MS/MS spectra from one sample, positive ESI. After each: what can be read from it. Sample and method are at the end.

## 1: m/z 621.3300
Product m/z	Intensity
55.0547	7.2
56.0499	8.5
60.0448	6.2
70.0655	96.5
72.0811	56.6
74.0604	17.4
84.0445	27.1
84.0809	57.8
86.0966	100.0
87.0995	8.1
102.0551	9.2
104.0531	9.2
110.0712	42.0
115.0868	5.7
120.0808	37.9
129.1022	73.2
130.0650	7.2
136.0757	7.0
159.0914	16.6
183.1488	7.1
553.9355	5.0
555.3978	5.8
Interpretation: Low-mass fragments fit 159.0914 C10H11N2+, 136.0757 C8H10NO+, 130.0650 C9H8N+, 129.1022 C6H13N2O+, 120.0808 C8H10N+, 115.0868 C5H11N2O+, 110.0712 C5H8N3+, 102.0551 C4H8NO2+, 86.0966 C5H12N+, 84.0809 C5H10N+, 84.0445 C4H6NO+, 74.0604 C3H8NO+, 72.0811 C4H10N+, 70.0655 C4H8N+, 60.0448 C2H6NO+, 56.0499 C3H6N+, 55.0547 C4H7+. Often a marker: 159.0914 (tryptophan immonium), 120.0808 (phenylalanine immonium), 110.0712 (histidine immonium); isomers are possible. RT 244 s.

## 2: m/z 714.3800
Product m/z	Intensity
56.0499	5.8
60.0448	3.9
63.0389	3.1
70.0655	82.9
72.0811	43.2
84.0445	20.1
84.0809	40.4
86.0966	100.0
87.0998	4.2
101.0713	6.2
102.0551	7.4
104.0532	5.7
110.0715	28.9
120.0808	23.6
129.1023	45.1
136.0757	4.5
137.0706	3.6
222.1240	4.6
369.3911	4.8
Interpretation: Low-mass fragments fit 129.1023 C6H13N2O+, 120.0808 C8H10N+, 110.0715 C5H8N3+, 102.0551 C4H8NO2+, 101.0713 C4H9N2O+, 86.0966 C5H12N+, 84.0809 C5H10N+, 84.0445 C4H6NO+, 72.0811 C4H10N+, 70.0655 C4H8N+, 56.0499 C3H6N+. Often a marker: 120.0808 (phenylalanine immonium), 110.0715 (histidine immonium), 86.0966 (leucine or isoleucine immonium); isomers are possible. RT 246 s.

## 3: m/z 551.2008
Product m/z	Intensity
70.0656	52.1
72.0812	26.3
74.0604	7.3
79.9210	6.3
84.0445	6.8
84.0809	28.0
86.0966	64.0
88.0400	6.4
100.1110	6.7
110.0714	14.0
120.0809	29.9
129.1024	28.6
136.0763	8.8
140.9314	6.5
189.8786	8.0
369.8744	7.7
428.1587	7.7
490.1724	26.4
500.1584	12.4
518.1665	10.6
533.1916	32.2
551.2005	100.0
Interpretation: Mass differences fit H2O to 533.1916. Low-mass fragments fit 136.0763 C8H10NO+, 129.1024 C6H13N2O+, 120.0809 C8H10N+, 110.0714 C5H8N3+, 88.0400 C3H6NO2+, 86.0966 C5H12N+, 84.0809 C5H10N+, 84.0445 C4H6NO+, 74.0604 C3H8NO+, 72.0812 C4H10N+, 70.0656 C4H8N+. Often a marker: 120.0809 (phenylalanine immonium), 110.0714 (histidine immonium), 86.0966 (leucine or isoleucine immonium); isomers are possible. Tentative formulas, best first: C21H35N4O11S+ (score 0.10, explains 87%). RT 248 s.

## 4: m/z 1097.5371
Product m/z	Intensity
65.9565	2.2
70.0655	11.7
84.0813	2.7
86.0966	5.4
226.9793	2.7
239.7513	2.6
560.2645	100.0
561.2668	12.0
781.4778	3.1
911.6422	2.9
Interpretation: Low-mass fragments fit 86.0966 C5H12N+, 70.0655 C4H8N+. RT 248 s.

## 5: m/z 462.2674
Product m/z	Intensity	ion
81.0701	9.9	C6H9+
105.0700	9.4	C8H9+
107.0856	14.3	C8H11+
119.0856	10.1	C9H11+
126.0220	100.0	C2H8NO3S+
145.1012	11.2	C11H13+
157.1014	11.7	C12H13+
159.1169	19.8	C12H15+
183.1170	9.4	C14H15+
185.1325	13.2	C14H17+
199.1482	20.8	C15H19+
208.0641	28.5	C7H14NO4S+
209.1326	40.7	C16H17+
211.1484	10.3	C16H19+
213.1640	20.1	C16H21+
225.1641	9.5	C17H21+
227.1434	36.3	C16H19O+
227.1787	15.5	C17H23+
241.1952	10.2	C18H25+
319.2421	45.3	C24H31+
337.2525	78.1	C24H33O+
462.2676	68.2	C26H40NO4S+ precursor
Interpretation: Tentative composition C26H40NO4S+. RT 249 s.

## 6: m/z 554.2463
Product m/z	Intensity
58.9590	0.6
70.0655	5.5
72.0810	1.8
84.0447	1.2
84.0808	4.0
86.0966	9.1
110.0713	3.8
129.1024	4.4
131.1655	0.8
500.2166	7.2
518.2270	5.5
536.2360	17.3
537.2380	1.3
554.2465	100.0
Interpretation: Mass differences fit H2O to 536.2360, 2 H2O to 518.2270, 3 H2O to 500.2166. Low-mass fragments fit 129.1024 C6H13N2O+, 110.0713 C5H8N3+, 86.0966 C5H12N+, 84.0808 C5H10N+, 84.0447 C4H6NO+, 72.0810 C4H10N+, 70.0655 C4H8N+. Often a marker: 110.0713 (histidine immonium), 86.0966 (leucine or isoleucine immonium), 84.0808 (lysine or pipecolate immonium); isomers are possible. Tentative formulas, best first: C27H37N3NaO8+ (score 0.28, explains 89%). RT 250 s.

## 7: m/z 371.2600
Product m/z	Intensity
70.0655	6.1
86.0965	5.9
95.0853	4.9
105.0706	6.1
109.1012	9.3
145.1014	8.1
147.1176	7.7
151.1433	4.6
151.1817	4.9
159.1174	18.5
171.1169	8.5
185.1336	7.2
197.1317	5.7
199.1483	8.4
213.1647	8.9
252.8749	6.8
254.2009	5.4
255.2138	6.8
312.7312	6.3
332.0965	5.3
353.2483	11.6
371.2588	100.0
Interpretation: Low-mass fragments fit 171.1169 C13H15+, 159.1174 C12H15+, 147.1176 C11H15+, 145.1014 C11H13+, 109.1012 C8H13+, 105.0706 C8H9+, 95.0853 C7H11+, 86.0965 C5H12N+, 70.0655 C4H8N+. Often a marker: 86.0965 (leucine or isoleucine immonium), 70.0655 (proline immonium); isomers are possible. RT 252 s.

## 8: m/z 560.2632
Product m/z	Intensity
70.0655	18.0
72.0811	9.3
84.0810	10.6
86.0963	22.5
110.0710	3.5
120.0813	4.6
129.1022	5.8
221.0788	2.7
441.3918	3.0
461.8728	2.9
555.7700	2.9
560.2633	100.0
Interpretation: Low-mass fragments fit 129.1022 C6H13N2O+, 120.0813 C8H10N+, 110.0710 C5H8N3+, 86.0963 C5H12N+, 84.0810 C5H10N+, 72.0811 C4H10N+, 70.0655 C4H8N+. Often a marker: 120.0813 (phenylalanine immonium), 110.0710 (histidine immonium), 86.0963 (leucine or isoleucine immonium); isomers are possible. RT 256 s.

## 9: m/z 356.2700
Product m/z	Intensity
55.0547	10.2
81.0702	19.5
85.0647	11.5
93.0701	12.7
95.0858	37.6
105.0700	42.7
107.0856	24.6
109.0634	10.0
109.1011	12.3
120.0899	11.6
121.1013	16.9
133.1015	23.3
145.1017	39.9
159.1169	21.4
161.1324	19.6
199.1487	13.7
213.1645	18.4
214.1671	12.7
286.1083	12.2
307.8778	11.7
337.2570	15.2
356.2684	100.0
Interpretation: Low-mass fragments fit 161.1324 C12H17+, 159.1169 C12H15+, 145.1017 C11H13+, 133.1015 C10H13+, 121.1013 C9H13+, 109.1011 C8H13+, 107.0856 C8H11+, 105.0700 C8H9+, 95.0858 C7H11+, 93.0701 C7H9+, 85.0647 C5H9O+, 81.0702 C6H9+, 55.0547 C4H7+. Tentative formulas, best first: C22H34N3O+ (score 0.24, explains 79%). RT 260 s.

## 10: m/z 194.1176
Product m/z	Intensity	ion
56.9653	0.9
58.0656	18.2	C3H8N+
58.9611	0.9
95.0481	1.0
107.0490	4.3	C7H7O+ (C4H9NO lost)
130.9663	1.2
135.0442	71.4	C8H7O2+ (C3H9N lost)
136.0472	1.8
148.9774	3.6
149.0600	1.0
188.9246	1.9
194.1178	100.0	C11H16NO2+ precursor
Interpretation: Tentatively (4-carboxyphenyl)methyl-trimethylazanium, C[N+](C)(C)Cc1ccc(C(=O)O)cc1 (C11H16NO2, [M]+). RT 261 s.
Ranked candidates for C11H16NO2 [M]+: (4-carboxyphenyl)methyl-trimethylazanium, C[N+](C)(C)Cc1ccc(C(=O)O)cc1: 57%; (3-carboxyphenyl)methyl-trimethylazanium, C[N+](C)(C)Cc1cccc(C(=O)O)c1: 6%; something else: 37%

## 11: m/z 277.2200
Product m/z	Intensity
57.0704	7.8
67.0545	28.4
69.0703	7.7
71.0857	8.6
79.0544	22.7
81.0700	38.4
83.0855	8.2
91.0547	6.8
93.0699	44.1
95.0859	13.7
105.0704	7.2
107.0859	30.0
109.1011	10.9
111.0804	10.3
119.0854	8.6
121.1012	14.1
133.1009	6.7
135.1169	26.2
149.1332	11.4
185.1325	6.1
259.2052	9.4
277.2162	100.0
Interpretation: Low-mass fragments fit 71.0857 C5H11+, 69.0703 C5H9+, 67.0545 C5H7+, 57.0704 C4H9+. RT 261 s.

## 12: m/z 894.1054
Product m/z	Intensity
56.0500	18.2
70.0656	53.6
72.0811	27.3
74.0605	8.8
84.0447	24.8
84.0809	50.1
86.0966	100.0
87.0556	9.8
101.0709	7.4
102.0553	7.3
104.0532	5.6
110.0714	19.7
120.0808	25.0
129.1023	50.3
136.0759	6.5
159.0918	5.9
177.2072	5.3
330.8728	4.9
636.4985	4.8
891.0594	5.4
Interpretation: Low-mass fragments fit 159.0918 C10H11N2+, 136.0759 C8H10NO+, 129.1023 C6H13N2O+, 120.0808 C8H10N+, 110.0714 C5H8N3+, 102.0553 C4H8NO2+, 101.0709 C4H9N2O+, 87.0556 C3H7N2O+, 86.0966 C5H12N+, 84.0809 C5H10N+, 84.0447 C4H6NO+, 74.0605 C3H8NO+, 72.0811 C4H10N+, 70.0656 C4H8N+, 56.0500 C3H6N+. Often a marker: 120.0808 (phenylalanine immonium), 110.0714 (histidine immonium), 86.0966 (leucine or isoleucine immonium); isomers are possible. RT 262 s.

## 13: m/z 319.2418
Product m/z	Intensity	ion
81.0699	3.5	C6H9+
93.0696	2.5	C7H9+
95.0856	8.3	C7H11+
107.0857	3.3	C8H11+
109.1013	4.2	C8H13+
121.1009	3.1	C9H13+
123.1171	2.3	C9H15+
131.0864	2.5	C10H11+
155.0862	3.1	C12H11+
157.1016	2.8	C12H13+
159.1176	15.3	C12H15+
173.1328	3.6	C13H17+
185.1327	8.8	C14H17+
197.1320	4.0	C15H17+
209.1330	13.2	C16H17+
211.1483	8.0	C16H19+
223.1469	14.2
237.1638	3.7	C18H21+ (C6H10 lost)
249.1634	6.6	C19H21+ (C5H10 lost)
263.1794	12.2	C20H23+ (C4H8 lost)
277.1956	2.8	C21H25+ (C3H6 lost)
319.2421	100.0	C24H31+ precursor
Interpretation: Tentative composition C24H31+. RT 266 s.

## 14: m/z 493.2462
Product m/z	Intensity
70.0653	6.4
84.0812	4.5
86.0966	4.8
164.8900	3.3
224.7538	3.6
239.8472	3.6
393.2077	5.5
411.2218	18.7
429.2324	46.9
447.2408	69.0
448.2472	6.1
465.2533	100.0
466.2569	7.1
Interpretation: Mass differences fit CO to 465.2533, CH2O2 to 447.2408. Low-mass fragments fit 70.0653 C4H8N+. Tentative formulas, best first: C26H38ClN2O5+ (score 0.22, explains 83%). RT 266 s.

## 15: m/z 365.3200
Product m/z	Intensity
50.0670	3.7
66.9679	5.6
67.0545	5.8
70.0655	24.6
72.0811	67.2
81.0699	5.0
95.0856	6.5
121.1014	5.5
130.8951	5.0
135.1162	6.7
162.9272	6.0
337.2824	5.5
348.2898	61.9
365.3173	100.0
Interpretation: Low-mass fragments fit 121.1014 C9H13+, 95.0856 C7H11+, 81.0699 C6H9+, 72.0811 C4H10N+, 70.0655 C4H8N+, 67.0545 C5H7+. Often a marker: 70.0655 (proline immonium); isomers are possible. RT 272 s.

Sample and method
Species: Mus musculus
Instrument: Q Exactive
Preparation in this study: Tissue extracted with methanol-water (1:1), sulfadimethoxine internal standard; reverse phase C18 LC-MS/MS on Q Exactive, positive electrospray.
This injection: method: reverse phase C18, positive ESI, Q Exactive; material: stomach; extract: methanol-water (1:1)
Project: ABX 3D Mouse Plates 1-16
